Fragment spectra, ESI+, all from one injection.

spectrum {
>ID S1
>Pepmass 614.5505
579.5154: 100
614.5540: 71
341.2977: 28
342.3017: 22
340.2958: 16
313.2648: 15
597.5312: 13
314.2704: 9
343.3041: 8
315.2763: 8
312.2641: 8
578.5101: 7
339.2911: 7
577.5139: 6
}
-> Precursor loses H2O + NH3 to 579.5154. Candidate ion formulas, none certain: C40H72NO3+, score 0.70. If C40H72NO3+: assigned ions: 579.5154 C40H67O2+, 342.3017 C20H40NO3+, 339.2911 C21H39O3+, 314.2704 C18H36NO3+. RT 7.6 min.

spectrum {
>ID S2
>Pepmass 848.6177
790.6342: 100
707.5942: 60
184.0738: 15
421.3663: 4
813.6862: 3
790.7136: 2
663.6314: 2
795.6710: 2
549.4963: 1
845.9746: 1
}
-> Ion formula probably C49H87NO8P+. RT 7.7 min.

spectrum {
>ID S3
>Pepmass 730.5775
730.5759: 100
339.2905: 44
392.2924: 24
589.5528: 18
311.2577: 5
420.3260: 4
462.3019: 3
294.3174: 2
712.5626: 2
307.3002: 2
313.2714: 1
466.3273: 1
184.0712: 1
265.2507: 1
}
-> Tentatively the lipid PE O-36:2 (C41H80NO7P, [M+H]+). (p = 0.55). RT 7.7 min.
Peak formulas, by exact mass: 730.5759 C41H81NO7P+ (precursor) | 712.5626 C41H79NO6P+ | 589.5528 C39H73O3+ | 420.3260 C22H47NO4P+ | 392.2924 C20H43NO4P+ | 339.2905 C21H39O3+ | 311.2577 C19H35O3+ | 307.3002 C21H39O+

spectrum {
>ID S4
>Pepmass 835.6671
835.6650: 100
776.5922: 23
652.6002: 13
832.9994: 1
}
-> Probably SM 42:2;O2, C47H93N2O6P, as [M+Na]+. (p = 0.82). RT 7.7 min.
Peak formulas, by exact mass: 835.6650 C47H93N2NaO6P+ (precursor) | 776.5922 C44H84NNaO6P+

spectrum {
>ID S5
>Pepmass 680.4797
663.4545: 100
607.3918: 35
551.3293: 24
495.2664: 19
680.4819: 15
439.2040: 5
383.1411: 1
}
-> Likely Tris(2,4-di-tert-butylphenyl)phosphate, CC(C)(C)c1ccc(OP(=O)(Oc2ccc(C(C)(C)C)cc2C(C)(C)C)Oc2ccc(C(C)(C)C)cc2C(C)(C)C)c(C(C)(C)C)c1 (C42H63O4P, [M+NH4]+). Class: Organic phosphoric acids and derivatives. (p = 0.73). RT 7.8 min.
Peak formulas, by exact mass: 680.4819 C42H67NO4P+ (precursor) | 663.4545 C42H64O4P+ | 607.3918 C38H56O4P+ | 551.3293 C34H48O4P+ | 495.2664 C30H40O4P+ | 439.2040 C26H32O4P+
Candidates for C42H63O4P [M+NH4]+, with the chance of each: Tris(2,4-di-tert-butylphenyl)phosphate, CC(C)(C)c1ccc(OP(=O)(Oc2ccc(C(C)(C)C)cc2C(C)(C)C)Oc2ccc(C(C)(C)C)cc2C(C)(C)C)c(C(C)(C)C)c1 (73%) | tris(3,5-ditert-butylphenyl) phosphate, CC(C)(C)c1cc(OP(=O)(Oc2cc(C(C)(C)C)cc(C(C)(C)C)c2)Oc2cc(C(C)(C)C)cc(C(C)(C)C)c2)cc(C(C)(C)C)c1 (4%) | something else (23%)

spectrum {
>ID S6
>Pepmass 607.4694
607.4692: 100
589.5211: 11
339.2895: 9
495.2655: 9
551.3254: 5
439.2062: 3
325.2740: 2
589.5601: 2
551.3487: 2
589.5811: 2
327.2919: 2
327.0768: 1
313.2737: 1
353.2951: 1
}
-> Ion formula C35H68KO5+; adduct and structure open. This ion alone may not settle the call. RT 7.9 min.

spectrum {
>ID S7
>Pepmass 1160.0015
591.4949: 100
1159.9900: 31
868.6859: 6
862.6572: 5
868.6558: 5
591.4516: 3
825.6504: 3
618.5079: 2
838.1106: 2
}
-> Ion formula C70H136NaO10+; adduct and structure open. This ion alone may not settle the call. Much of the strong signal is not assigned to this ion. RT 7.9 min.

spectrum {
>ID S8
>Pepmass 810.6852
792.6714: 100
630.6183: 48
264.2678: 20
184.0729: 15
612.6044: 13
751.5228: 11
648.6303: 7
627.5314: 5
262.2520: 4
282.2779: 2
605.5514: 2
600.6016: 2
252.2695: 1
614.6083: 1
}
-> Tentatively the lipid HexCer 42:2;O2 (C48H91NO8, [M+H]+). (p = 0.55). RT 8.0 min.
Peak formulas, by exact mass: 792.6714 C48H90NO7+ | 648.6303 C42H82NO3+ | 630.6183 C42H80NO2+ | 264.2678 C18H34N+ | 184.0729 C9H12O4+•

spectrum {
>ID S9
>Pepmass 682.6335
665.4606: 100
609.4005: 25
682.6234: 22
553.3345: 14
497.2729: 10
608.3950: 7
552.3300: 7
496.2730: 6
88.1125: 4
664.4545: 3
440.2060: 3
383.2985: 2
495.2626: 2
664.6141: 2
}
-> Ion formula probably C42H84NO5+. Much of the strong signal is not assigned to this ion. RT 8.0 min.

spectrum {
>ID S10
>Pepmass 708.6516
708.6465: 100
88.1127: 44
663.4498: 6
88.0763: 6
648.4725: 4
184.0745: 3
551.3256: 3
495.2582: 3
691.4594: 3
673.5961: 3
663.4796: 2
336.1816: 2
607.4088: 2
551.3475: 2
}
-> Fragments with one fitting formula: 88.1127 C5H14N+, 88.0763 C4H10NO+. RT 8.1 min.

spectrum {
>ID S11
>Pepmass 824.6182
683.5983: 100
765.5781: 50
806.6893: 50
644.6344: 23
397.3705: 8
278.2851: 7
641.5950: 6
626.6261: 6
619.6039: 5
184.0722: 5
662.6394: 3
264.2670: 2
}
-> Ion formula probably C47H87NO8P+. (p = 0.90). RT 8.1 min.
Peak formulas, by exact mass: 765.5781 C45H82O7P+ | 683.5983 C45H79O4+ | 644.6344 C43H82NO2+ | 626.6261 C43H80NO+ | 619.6039 C41H79O3+ | 278.2851 C19H36N+

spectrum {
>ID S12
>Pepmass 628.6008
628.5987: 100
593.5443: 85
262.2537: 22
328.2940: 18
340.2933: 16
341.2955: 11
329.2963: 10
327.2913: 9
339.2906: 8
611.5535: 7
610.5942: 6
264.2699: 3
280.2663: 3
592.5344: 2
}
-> Ion formula probably C42H78NO2+. This ion alone may not settle the call. Much of the strong signal is not assigned to this ion. RT 8.2 min.

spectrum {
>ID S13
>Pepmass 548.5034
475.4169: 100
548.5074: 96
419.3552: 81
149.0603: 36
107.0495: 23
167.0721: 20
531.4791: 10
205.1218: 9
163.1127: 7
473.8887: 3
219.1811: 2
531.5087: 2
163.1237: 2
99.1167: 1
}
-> [M+NH4]+ of C35H62O3; probably Irganox 1076, CCCCCCCCCCCCCCCCCCOC(=O)CCc1cc(C(C)(C)C)c(O)c(C(C)(C)C)c1 or a near isomer. Class: Fatty Acyls. (p = 0.77). RT 8.2 min.
Peak formulas, by exact mass: 548.5074 C35H66NO3+ (precursor) | 531.4791 C35H63O3+ | 475.4169 C31H55O3+ | 205.1218 C13H17O2+ | 163.1127 C11H15O+ | 149.0603 C9H9O2+ | 107.0495 C7H7O+
Candidates for C35H62O3 [M+NH4]+, with the chance of each: Irganox 1076, CCCCCCCCCCCCCCCCCCOC(=O)CCc1cc(C(C)(C)C)c(O)c(C(C)(C)C)c1 (77%) | octadecyl 3-(2,3-ditert-butyl-4-hydroxyphenyl)propanoate, CCCCCCCCCCCCCCCCCCOC(=O)CCc1ccc(O)c(C(C)(C)C)c1C(C)(C)C (3%) | something else (20%)

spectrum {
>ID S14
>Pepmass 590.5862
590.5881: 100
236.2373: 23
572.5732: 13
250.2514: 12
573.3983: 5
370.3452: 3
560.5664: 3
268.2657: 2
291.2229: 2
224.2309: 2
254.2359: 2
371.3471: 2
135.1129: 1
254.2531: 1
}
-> Ion formula probably C39H76NO2+. A better scan would help confirm this. RT 8.3 min.

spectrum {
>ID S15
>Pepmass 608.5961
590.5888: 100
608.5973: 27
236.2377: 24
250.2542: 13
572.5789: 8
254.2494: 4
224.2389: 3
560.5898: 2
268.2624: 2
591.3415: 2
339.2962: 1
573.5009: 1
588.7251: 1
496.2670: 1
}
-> Tentatively the lipid Cer 39:1;O2 (C39H77NO3, [M+H]+). (p = 0.62). RT 8.3 min.
Peak formulas, by exact mass: 608.5973 C39H78NO3+ (precursor) | 590.5888 C39H76NO2+ | 572.5789 C39H74NO+ | 250.2542 C17H32N+ | 236.2377 C16H30N+

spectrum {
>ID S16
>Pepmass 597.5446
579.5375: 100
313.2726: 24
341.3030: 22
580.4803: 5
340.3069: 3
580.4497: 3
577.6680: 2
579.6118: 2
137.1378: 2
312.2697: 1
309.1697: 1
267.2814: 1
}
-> Ion formula probably C37H73O5+. RT 8.4 min.
Peak formulas, by exact mass: 579.5375 C37H71O4+ | 313.2726 C19H37O3+

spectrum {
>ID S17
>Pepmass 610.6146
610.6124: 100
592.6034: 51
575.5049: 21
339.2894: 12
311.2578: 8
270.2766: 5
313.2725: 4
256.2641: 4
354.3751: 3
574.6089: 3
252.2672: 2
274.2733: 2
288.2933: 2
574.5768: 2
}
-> Tentatively the lipid Cer 39:0;O2 (C39H79NO3, [M+H]+). (p = 0.92). RT 8.5 min.
Peak formulas, by exact mass: 610.6124 C39H80NO3+ (precursor) | 592.6034 C39H78NO2+ | 354.3751 C23H48NO+ | 313.2725 C19H37O3+ | 311.2578 C19H35O3+ | 256.2641 C16H34NO+ | 252.2672 C17H34N+

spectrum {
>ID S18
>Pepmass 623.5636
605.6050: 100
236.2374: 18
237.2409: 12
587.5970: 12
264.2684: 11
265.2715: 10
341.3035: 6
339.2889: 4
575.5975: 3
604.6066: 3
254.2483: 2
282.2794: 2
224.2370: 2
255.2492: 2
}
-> Ion formula C39H75O5+; adduct and structure open. Much of the strong signal is not assigned to this ion. RT 8.5 min.

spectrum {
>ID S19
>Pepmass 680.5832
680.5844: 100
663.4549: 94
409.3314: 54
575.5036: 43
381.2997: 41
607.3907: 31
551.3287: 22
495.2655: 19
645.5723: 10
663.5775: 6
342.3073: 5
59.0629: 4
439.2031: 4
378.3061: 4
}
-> Ion formula C41H78NO6+; adduct and structure open. RT 8.5 min.

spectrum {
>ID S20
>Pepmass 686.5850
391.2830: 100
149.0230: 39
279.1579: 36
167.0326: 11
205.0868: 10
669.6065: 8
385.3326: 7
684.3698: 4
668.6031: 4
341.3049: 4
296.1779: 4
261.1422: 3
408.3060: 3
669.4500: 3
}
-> Probably Cer 42:2;O2, C42H81NO3, as [M+K]+. This ion alone may not settle the call. (p = 0.90). RT 8.5 min.

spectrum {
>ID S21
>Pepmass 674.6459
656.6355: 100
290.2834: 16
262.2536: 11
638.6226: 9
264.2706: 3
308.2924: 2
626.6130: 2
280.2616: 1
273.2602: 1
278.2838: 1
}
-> Tentatively the lipid Cer 44:3;O2 (C44H83NO3, [M+H]+). (p = 0.54). RT 8.6 min.
Peak formulas, by exact mass: 656.6355 C44H82NO2+ | 638.6226 C44H80NO+ | 290.2834 C20H36N+ | 262.2536 C18H32N+

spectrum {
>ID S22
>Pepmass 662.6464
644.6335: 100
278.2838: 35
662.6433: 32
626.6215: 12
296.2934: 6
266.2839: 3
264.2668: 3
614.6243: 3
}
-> Tentatively the lipid Cer 43:2;O2 (C43H83NO3, [M+H]+). (p = 0.59). RT 8.6 min.
Peak formulas, by exact mass: 662.6433 C43H84NO3+ (precursor) | 644.6335 C43H82NO2+ | 626.6215 C43H80NO+ | 296.2934 C19H38NO+ | 278.2838 C19H36N+

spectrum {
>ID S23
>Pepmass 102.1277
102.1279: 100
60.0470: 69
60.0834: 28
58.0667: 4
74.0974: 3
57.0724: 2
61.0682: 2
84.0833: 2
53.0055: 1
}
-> Ion formula probably C6H16N+. RT 8.7 min.

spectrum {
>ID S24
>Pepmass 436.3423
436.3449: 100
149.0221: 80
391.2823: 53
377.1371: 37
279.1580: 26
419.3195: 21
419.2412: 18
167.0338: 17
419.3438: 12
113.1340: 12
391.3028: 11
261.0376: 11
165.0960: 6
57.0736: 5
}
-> Ion formula probably C26H46NO4+. This ion alone may not settle the call. RT 8.7 min.

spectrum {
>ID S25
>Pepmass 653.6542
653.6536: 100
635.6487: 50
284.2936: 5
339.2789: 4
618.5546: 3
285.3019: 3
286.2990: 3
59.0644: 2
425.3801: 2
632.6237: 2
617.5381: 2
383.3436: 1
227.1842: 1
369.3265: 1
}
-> Ion formula probably C41H85N2O3+. This ion alone may not settle the call. RT 8.7 min.

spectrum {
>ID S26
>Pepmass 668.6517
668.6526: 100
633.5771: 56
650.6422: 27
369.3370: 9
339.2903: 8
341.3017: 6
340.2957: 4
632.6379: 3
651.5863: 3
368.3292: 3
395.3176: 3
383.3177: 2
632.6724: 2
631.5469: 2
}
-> Ion formula C42H86NO4+; adduct and structure open. RT 8.7 min.

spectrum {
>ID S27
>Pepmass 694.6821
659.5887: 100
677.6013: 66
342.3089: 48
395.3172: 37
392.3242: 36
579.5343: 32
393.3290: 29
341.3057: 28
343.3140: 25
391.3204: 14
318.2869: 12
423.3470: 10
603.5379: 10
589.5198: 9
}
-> Likely inorganic or metal-containing ion. A better scan would help confirm this. (p = 0.78). RT 8.7 min.

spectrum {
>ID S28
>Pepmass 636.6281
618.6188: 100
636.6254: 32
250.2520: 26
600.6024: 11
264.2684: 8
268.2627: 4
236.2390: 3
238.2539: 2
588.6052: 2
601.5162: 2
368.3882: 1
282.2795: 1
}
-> Tentatively the lipid Cer 41:1;O2 (C41H81NO3, [M+H]+). (p = 0.54). RT 8.8 min.
Peak formulas, by exact mass: 636.6254 C41H82NO3+ (precursor) | 618.6188 C41H80NO2+ | 268.2627 C17H34NO+ | 264.2684 C18H34N+ | 250.2520 C17H32N+

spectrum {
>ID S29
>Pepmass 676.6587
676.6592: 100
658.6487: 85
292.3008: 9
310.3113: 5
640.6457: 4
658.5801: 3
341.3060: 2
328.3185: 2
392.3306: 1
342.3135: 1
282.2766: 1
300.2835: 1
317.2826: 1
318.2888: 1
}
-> Tentatively the lipid Cer 44:2;O2 (C44H85NO3, [M+H]+). (p = 0.97). RT 8.8 min.
Peak formulas, by exact mass: 676.6592 C44H86NO3+ (precursor) | 658.6487 C44H84NO2+ | 310.3113 C20H40NO+ | 292.3008 C20H38N+

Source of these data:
Species: Homo sapiens
Study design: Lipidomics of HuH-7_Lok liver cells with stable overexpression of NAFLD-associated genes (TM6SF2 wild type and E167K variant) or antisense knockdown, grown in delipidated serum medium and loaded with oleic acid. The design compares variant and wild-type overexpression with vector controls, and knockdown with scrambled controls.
Sample: medium: delipidated serum DMEM; strain: HuH-7_Lok; treatment: BSA-oleic acid; genotype: empty vector; dose: 200 uM; method: positive mode QTOF; time: 24 hours; material: cells
Dataset: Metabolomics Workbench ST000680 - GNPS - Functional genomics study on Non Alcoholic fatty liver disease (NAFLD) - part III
